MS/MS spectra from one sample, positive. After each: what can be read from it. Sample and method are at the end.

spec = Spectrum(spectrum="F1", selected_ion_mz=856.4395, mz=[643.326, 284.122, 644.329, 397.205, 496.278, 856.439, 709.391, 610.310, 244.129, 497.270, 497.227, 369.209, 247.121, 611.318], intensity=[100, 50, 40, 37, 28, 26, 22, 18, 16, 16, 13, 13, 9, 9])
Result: Ion C37H62N9O14+, likely [M+H]+ of C37H61N9O14; structure open. Likely class: Carboxylic acids and derivatives. RT 191 s.
Assigned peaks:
244.129 C11H14N7+
247.121 C17H15N2+
856.439 C37H62N9O14+ precursor
Structure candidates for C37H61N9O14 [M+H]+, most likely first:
7% CCC(C)C(NC(=O)C(CCC(=O)O)NC(=O)CNC(=O)C1CCCN1C(=O)C(NC(=O)C(N)CC(N)=O)C(C)C)C(=O)NC(C(=O)NC(CCC(=O)O)C(=O)O)C(C)C (in silico)
4% CC(C)CC(NC(=O)C(CCC(=O)O)NC(=O)CNC(=O)C1CCCN1C(=O)C(NC(=O)C(N)CC(N)=O)C(C)C)C(=O)NC(C(=O)NC(CCC(=O)O)C(=O)O)C(C)C (in silico)
89% not listed

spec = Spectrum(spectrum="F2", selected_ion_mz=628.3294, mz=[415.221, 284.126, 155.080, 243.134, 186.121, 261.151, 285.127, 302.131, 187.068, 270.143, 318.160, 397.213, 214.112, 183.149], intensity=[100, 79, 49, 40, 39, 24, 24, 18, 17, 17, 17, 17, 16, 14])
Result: Tentative composition C27H46N7O10+. A better scan would help confirm this. RT 194 s.
Assigned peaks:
155.080 C7H11N2O2+
186.121 C8H16N3O2+
187.068 C5H9N5O3+•
284.126 C17H18NO3+
318.160 C8H24N5O8+

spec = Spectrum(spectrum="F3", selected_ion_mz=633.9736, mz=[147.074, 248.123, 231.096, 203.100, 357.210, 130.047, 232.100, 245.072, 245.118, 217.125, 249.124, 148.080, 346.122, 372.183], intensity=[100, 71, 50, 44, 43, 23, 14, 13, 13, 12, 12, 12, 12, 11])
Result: By mass alone: 147.074 C5H11N2O3+. RT 203 s.

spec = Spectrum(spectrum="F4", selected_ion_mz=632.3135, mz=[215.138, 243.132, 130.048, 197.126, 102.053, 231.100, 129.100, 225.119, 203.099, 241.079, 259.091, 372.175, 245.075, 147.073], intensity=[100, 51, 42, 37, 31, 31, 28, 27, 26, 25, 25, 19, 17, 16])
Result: Tentative composition C27H46N5O12+. A better scan would help confirm this. RT 207 s.
Assigned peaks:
102.053 C4H8NO2+
129.100 C6H13N2O+
197.126 C10H17N2O2+
215.138 C10H19N2O3+
231.100 C14H15O3+
241.079 C10H13N2O5+
243.132 C11H19N2O4+
245.075 C9H13N2O6+
259.091 C10H15N2O6+
372.175 C18H28O8+•

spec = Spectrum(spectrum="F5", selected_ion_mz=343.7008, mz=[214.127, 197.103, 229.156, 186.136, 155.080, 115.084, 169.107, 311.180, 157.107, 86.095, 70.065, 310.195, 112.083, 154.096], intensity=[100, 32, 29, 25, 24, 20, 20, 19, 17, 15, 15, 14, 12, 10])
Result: By mass alone: 86.095 C5H12N+, 70.065 C4H8N+. Often a marker: 86.095 (leucine or isoleucine immonium); isomers are possible. RT 221 s.

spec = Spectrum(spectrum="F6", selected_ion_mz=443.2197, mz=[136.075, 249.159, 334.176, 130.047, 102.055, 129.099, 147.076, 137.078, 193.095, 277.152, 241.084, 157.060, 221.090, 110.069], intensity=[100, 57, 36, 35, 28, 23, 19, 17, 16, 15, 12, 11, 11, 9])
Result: By mass alone: 136.075 C8H10NO+, 102.055 C4H8NO2+. Often a marker: 136.075 (tyrosine immonium); isomers are possible. RT 221 s.

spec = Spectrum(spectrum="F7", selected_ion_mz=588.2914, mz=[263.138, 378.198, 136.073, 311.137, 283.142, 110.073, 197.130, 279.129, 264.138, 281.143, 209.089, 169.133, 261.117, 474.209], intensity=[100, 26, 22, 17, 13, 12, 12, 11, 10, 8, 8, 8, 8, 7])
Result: No confident match or formula. RT 225 s.

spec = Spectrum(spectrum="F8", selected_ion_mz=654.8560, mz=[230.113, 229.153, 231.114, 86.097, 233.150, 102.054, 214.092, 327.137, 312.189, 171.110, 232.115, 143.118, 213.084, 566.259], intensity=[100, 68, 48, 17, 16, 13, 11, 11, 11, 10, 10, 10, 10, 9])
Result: By mass alone: 102.054 C4H8NO2+. RT 231 s.

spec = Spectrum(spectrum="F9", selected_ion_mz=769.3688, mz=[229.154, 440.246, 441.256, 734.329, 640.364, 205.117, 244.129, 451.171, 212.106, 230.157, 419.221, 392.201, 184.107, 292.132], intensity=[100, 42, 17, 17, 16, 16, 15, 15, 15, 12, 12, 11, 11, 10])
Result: Precursor loses H2O + NH3 to 734.329. RT 248 s.

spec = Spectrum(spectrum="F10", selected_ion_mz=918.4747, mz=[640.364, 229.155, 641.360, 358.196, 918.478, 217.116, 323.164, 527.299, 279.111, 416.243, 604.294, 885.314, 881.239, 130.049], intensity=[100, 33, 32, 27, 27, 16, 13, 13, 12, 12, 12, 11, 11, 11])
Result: By mass alone: 130.049 C5H8NO3+. RT 250 s.

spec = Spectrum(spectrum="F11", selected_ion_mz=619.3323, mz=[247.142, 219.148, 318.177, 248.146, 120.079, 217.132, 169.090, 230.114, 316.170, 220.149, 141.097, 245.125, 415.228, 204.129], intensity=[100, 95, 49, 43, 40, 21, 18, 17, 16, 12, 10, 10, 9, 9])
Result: By mass alone: 120.079 C8H10N+. Often a marker: 120.079 (phenylalanine immonium); isomers are possible. RT 255 s.

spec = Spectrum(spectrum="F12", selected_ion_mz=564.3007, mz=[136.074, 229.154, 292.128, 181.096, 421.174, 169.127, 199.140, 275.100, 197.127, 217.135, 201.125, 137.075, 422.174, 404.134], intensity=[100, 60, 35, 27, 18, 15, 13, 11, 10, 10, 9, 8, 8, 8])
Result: By mass alone: 136.074 C8H10NO+. Often a marker: 136.074 (tyrosine immonium); isomers are possible. RT 260 s.

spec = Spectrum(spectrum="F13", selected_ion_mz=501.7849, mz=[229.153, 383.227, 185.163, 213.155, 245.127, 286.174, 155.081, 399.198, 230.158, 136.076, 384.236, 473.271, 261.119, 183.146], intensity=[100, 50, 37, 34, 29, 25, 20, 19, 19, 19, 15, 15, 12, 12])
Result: Unknown. RT 267 s.

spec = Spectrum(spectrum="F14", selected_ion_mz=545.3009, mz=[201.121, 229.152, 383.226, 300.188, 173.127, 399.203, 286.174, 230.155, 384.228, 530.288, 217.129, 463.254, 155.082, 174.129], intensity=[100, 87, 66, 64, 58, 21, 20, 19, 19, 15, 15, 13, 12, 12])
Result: Formula candidates: C30H45N2O5S+ (90% of fragment height). RT 269 s.

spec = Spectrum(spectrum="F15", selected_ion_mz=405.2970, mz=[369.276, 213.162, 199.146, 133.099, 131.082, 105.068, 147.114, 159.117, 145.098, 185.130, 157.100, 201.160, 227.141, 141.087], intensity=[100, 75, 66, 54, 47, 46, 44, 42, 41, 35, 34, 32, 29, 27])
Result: Ion formula C25H41O4+; adduct and structure open. Another ion of the same compound would help confirm this. RT 369 s.

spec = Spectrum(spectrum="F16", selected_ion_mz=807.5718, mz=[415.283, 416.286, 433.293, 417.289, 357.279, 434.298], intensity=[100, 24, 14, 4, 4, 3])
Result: Tentative composition C48H80NaO8+. A better scan would help confirm this. RT 375 s.

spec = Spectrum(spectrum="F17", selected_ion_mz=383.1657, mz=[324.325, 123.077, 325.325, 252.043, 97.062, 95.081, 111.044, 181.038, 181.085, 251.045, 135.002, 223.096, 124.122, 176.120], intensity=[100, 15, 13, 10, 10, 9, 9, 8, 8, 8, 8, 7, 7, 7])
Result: By mass alone: 111.044 C6H7O2+. RT 483 s.

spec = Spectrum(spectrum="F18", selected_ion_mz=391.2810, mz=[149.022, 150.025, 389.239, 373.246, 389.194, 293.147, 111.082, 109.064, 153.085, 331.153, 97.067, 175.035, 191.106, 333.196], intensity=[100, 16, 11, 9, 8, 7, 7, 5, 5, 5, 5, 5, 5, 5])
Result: Ion C24H39O4+, likely [M+H]+ of C24H38O4; structure open. Likely class: Benzene and substituted derivatives. RT 578 s.
Assigned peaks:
109.064 C7H9O+
149.022 C8H5O3+

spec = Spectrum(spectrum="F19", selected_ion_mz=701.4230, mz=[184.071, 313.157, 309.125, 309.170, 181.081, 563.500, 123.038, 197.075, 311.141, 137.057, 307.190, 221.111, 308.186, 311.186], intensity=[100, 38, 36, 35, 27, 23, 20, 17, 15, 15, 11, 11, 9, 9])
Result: Not annotated. RT 585 s.

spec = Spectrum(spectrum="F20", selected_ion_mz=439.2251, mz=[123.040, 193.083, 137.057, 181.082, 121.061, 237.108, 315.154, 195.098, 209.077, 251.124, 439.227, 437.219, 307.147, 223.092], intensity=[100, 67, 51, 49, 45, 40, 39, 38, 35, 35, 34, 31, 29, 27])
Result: Unknown. RT 614 s.

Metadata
Organism or sample type: Mus musculus
MS platform: maXis
Preparation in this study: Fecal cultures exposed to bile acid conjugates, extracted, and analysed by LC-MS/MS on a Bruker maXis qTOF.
Method: LC-MS maXis
Material: fecal culture
Treatment: Tyr-conjugated bile acid
Dose: 25 uM
Title: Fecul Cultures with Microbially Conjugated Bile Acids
